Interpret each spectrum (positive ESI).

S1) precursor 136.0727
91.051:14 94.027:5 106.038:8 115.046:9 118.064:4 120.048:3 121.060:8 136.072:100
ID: Tentative composition C6H11NNaO+. A better scan would help confirm this. RT 59 s.

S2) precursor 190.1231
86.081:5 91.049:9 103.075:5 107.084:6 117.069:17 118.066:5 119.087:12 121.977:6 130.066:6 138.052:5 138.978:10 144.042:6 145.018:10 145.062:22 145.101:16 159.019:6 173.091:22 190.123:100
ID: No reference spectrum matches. Formula: undetermined. Precursor loses CH3NO to 145.101. By mass alone: 145.101 C11H13+, 117.069 C9H9+. RT 185 s.

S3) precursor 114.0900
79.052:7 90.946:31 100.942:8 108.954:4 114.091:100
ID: Reads as inorganic or metal-containing ion. A better scan would help confirm this. RT 186 s.

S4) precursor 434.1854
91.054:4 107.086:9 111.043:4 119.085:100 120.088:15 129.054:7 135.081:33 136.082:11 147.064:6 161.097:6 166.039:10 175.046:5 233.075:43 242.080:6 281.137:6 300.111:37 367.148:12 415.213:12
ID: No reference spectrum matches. Formula: undetermined. By mass alone: 135.081 C9H11O+, 119.085 C9H11+, 107.086 C8H11+. RT 237 s.

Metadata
Source given for the study: Homo sapiens
MS platform: maXis
Method: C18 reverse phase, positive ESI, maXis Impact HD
Setting: aerobic
Extract: SPE, 100% methanol elution
Strain: Weissella cibaria F16 1
Medium: reinforced clostridial medium
Material: culture supernatant
Data set: HMP cultures full set
